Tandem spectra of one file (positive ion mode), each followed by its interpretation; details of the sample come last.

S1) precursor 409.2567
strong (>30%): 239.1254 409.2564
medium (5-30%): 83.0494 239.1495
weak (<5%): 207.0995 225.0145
Tentative composition C21H38NaO6+. Observed at 474 s.
Peaks:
  83.0494 = C5H7O+
  207.0995 = C10H16NaO3+
  239.1254 = C11H20NaO4+
  239.1495 = C10H23O6+
  409.2564 = precursor

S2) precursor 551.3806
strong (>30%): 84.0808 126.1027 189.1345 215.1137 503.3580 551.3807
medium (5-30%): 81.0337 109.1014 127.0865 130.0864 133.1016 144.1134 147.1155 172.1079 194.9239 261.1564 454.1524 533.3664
Tentative composition C29H51N4O6+. Observed at 486 s.
Peaks:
  81.0337 = C5H5O+
  84.0808 = C5H10N+
  109.1014 = C8H13+
  126.1027 = C6H12N3+
  127.0865 = C6H11N2O+
  130.0864 = C6H12NO2+
  133.1016 = C10H13+
  144.1134 = C6H14N3O+
  172.1079 = C7H14N3O2+
  189.1345 = C7H17N4O2+
  215.1137 = C8H15N4O3+
  261.1564 = C10H21N4O4+
  503.3580 = C28H47N4O4+ (CH4O2 lost)
  551.3807 = precursor

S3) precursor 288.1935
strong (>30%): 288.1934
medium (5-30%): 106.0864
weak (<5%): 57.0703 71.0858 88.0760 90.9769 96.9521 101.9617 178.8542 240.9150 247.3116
Likely formula C16H27NO2 ([M+Na]+, ion C16H27NNaO2+). Another ion of the same compound would help confirm this. Observed at 489 s.
Peaks:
  57.0703 = C4H9+
  71.0858 = C5H11+
  88.0760 = C4H10NO+
  106.0864 = C4H12NO2+
  288.1934 = precursor

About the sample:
Mass spectrometer: Q Exactive
Preparation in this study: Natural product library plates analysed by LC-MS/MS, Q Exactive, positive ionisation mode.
Sample: material: natural product library plate; method: Q Exactive, positive mode
Data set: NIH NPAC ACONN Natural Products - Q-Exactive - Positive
